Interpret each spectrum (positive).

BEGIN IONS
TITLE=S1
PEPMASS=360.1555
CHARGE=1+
140.0707 100 C7H10NO2+
277.0822 18 C13H13N2O5+ (C5H9N lost)
360.1558 12 precursor
203.0816 10 C11H11N2O2+
185.0922 9 C8H13N2O3+
221.0923 8 C11H13N2O3+
175.0868 5 C10H11N2O+
199.1806 4
169.0762 4
141.0739 3
213.1234 3
227.1393 3
147.1130 3
129.1024 3
171.0919 2
116.0706 2
210.0761 2
145.0496 2
128.1071 2
246.1823 2
127.0390 2
213.0661 2
END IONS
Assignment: C18H22N3O5+; most likely C18H21N3O5 as [M+H]+. No structure assigned. Retention 1.1 min.

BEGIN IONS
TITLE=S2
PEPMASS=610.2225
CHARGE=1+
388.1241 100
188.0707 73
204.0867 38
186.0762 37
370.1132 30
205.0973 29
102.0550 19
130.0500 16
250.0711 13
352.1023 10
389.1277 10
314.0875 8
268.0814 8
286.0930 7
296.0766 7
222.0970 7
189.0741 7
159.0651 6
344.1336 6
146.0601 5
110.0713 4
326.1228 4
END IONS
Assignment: Fragments with one fitting formula: 130.0500 C5H8NO3+, 102.0550 C4H8NO2+. Retention 1.1 min.

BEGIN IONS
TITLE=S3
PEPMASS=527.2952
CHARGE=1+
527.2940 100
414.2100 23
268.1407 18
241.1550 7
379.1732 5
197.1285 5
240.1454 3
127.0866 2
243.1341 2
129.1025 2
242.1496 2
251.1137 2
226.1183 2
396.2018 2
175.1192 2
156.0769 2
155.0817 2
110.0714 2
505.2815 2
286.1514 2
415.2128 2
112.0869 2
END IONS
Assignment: Fragments with one fitting formula: 156.0769 C6H10N3O2+, 155.0817 C7H11N2O2+, 129.1025 C6H13N2O+, 127.0866 C6H11N2O+, 112.0869 C5H10N3+, 110.0714 C5H8N3+. Retention 1.6 min.

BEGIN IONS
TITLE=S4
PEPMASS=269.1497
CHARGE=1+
269.1498 100 precursor
223.1443 75 C12H19N2O2+ (CH2O2 lost)
154.0864 14 C8H12NO2+
223.0714 6
251.0663 5
205.0610 4
227.1392 4 C11H19N2O3+ (C2H2O lost)
182.0448 4 C8H8NO4+ (C5H13N lost)
224.1481 3
123.0806 2
223.1077 2
251.1391 2
116.0708 2
228.1425 2
120.0809 2
110.0715 2
222.1128 1
121.1013 1
109.0763 1
206.0815 1
109.1014 1
138.0550 1
END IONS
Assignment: C13H21N2O4+; most likely C13H20N2O4 as [M+H]+. No structure assigned. Likely class: Carboxylic acids and derivatives. Retention 2.0 min.

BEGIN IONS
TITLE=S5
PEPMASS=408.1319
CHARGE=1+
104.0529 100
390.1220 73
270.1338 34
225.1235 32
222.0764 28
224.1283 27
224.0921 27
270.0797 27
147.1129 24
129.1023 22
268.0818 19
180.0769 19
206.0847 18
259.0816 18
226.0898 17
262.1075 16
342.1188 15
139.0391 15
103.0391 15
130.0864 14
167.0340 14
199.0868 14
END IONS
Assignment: Probably not a sample metabolite as such: calcium adduct ion, CaC16H24N4O6+. Retention 2.3 min.

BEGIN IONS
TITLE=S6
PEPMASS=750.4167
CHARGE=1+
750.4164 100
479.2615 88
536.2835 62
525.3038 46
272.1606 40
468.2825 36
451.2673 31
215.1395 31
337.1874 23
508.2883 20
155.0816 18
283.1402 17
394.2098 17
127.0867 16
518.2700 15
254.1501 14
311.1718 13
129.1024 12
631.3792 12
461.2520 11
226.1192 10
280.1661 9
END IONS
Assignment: Fragments with one fitting formula: 155.0816 C7H11N2O2+, 129.1024 C6H13N2O+, 127.0867 C6H11N2O+. Retention 2.5 min.

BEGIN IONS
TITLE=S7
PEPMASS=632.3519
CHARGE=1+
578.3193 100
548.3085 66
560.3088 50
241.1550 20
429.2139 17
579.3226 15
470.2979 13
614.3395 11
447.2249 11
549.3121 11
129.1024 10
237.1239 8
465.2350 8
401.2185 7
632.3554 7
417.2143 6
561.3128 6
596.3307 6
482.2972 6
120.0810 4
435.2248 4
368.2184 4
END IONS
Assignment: Precursor loses 3 H2O to 578.3193, C6H10O5 to 470.2979. Fragments with one fitting formula: 129.1024 C6H13N2O+. Retention 2.5 min.

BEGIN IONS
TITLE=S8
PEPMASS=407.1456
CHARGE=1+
297.1236 100 C17H17N2O3+
372.1658 81
247.1080 76 C13H15N2O3+
293.1134 57 C14H17N2O5+
219.1131 38 C12H15N2O2+
120.0809 30 C8H10N+
328.1758 29
270.1339 27 C13H20NO5+
252.1233 26 C13H18NO4+
298.1281 21
132.0809 21 C9H10N+
343.1294 19 C18H19N2O5+ (CH2O2 + H2O lost)
208.1335 19 C12H18NO2+
242.0662 16 C10H12NO6+
230.0816 16 C13H12NO3+
182.0813 13 C9H12NO3+
354.1556 13
361.1758 12
166.0865 10 C9H12NO2+
389.1331 10
286.1072 10 C16H16NO4+
136.0759 10 C8H10NO+
END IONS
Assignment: C19H23N2O8+; most likely C19H22N2O8 as [M+H]+. No structure assigned. Retention 2.8 min.

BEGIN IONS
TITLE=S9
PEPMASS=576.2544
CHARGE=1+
280.1183 100 C14H18NO5+
262.1078 83 C14H16NO4+
166.0865 56 C9H12NO2+
120.0810 28 C8H10N+
216.1023 25 C13H14NO2+
110.0714 18 C5H8N3+
234.1126 14 C13H16NO3+
244.0967 12 C14H14NO3+
129.1025 9 C6H13N2O+
364.1873 9 C18H26N3O5+
267.1343 9 C13H19N2O4+
281.1216 7
263.1111 7
332.1123 7 C17H18NO6+
285.1446 7 C13H21N2O5+
263.1393 7 C14H19N2O3+
136.0758 6 C8H10NO+
304.1182 6 C16H18NO5+
116.0707 5 C5H10NO2+
156.0769 5 C6H10N3O2+
529.2650 5
130.0502 4 C5H8NO3+
END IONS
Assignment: Ion formula probably C28H38N3O10+. Retention 3.0 min.

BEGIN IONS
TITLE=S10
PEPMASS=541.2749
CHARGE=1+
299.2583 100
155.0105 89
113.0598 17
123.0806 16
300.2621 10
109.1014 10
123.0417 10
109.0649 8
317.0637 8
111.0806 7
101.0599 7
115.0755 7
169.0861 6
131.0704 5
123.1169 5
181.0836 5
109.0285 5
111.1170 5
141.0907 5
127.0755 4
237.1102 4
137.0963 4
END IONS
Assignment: Fragments with one fitting formula: 131.0704 C6H11O3+, 123.1169 C9H15+, 123.0806 C8H11O+, 115.0755 C6H11O2+, 113.0598 C6H9O2+, 111.0806 C7H11O+, 109.1014 C8H13+, 109.0649 C7H9O+, 109.0285 C6H5O2+, 101.0599 C5H9O2+. Retention 6.4 min.

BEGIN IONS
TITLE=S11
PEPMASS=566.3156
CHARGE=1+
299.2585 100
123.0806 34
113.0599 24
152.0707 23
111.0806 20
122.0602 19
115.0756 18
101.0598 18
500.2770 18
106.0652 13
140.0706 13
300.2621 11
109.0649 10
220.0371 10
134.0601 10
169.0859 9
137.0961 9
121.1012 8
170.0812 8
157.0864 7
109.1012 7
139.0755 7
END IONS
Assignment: Fragments with one fitting formula: 170.0812 C8H12NO3+, 157.0864 C8H13O3+, 152.0707 C8H10NO2+, 140.0706 C7H10NO2+, 137.0961 C9H13O+, 123.0806 C8H11O+, 122.0602 C7H8NO+, 121.1012 C9H13+, 115.0756 C6H11O2+, 113.0599 C6H9O2+, 111.0806 C7H11O+, 109.1012 C8H13+, 109.0649 C7H9O+, 106.0652 C7H8N+, 101.0598 C5H9O2+. Tentative formulas, best first: C30H48NO7S+, score 0.19; C26H48NO12+, score 0.15. Retention 6.7 min.

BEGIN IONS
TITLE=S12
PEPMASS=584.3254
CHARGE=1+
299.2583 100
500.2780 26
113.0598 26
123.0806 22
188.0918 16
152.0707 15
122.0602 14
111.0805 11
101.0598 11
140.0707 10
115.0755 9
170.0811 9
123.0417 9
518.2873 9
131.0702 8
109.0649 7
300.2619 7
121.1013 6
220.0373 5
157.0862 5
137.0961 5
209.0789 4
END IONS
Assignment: Fragments with one fitting formula: 170.0811 C8H12NO3+, 152.0707 C8H10NO2+, 140.0707 C7H10NO2+, 131.0702 C6H11O3+, 123.0806 C8H11O+, 122.0602 C7H8NO+, 121.1013 C9H13+, 115.0755 C6H11O2+, 113.0598 C6H9O2+, 111.0805 C7H11O+, 109.0649 C7H9O+, 101.0598 C5H9O2+. Retention 6.7 min.

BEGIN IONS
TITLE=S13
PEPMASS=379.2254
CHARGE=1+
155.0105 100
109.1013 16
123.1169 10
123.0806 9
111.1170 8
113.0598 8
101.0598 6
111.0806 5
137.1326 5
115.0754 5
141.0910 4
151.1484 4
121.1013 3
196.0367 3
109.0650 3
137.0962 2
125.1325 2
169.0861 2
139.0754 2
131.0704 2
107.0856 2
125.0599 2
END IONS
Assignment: Fragments with one fitting formula: 123.1169 C9H15+, 123.0806 C8H11O+, 113.0598 C6H9O2+, 111.1170 C8H15+, 111.0806 C7H11O+, 109.1013 C8H13+, 101.0598 C5H9O2+. Retention 7.5 min.

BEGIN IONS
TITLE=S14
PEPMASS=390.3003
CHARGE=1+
166.0865 100 C9H12NO2+
120.0809 80 C8H10N+
167.0898 5
169.0862 4 C9H13O3+
123.0804 4 C8H11O+
121.0844 4
349.1627 3
109.0648 3
109.1014 2
349.2349 2
101.0598 2
349.1262 2
113.0598 2
111.0806 2
121.1012 2
123.1169 2
127.0756 2
111.0442 2
115.0755 2
125.0598 2
349.1985 1
125.0963 1
END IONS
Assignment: [M+H]+ of C24H39NO3; probably Phe-C15:0, CCCCCCCCCCCCCCC(=O)NC(Cc1ccccc1)C(=O)O or a near isomer. Likely class: Carboxylic acids and derivatives. Retention 8.2 min.
Chance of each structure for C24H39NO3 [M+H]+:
Phe-C15:0, CCCCCCCCCCCCCCC(=O)NC(Cc1ccccc1)C(=O)O, p=84%
none of these, p=16%

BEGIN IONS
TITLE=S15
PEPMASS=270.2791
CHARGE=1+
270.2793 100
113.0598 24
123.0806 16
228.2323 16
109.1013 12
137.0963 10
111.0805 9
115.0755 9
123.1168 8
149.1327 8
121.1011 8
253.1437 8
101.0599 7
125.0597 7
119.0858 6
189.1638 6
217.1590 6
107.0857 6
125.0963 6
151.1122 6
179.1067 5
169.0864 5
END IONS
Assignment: Precursor loses C3H6 to 228.2323. Retention 8.3 min.

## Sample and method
Species: Streptomyces sp. OK210
Instrument: Q Exactive
This injection: strain: Streptomyces sp. OK210; extract: methanol-water (1:1); method: C18 reverse phase, positive mode, Q Exactive; material: culture supernatant; medium: R2A
Dataset: Populus trees 153 microbial isolates
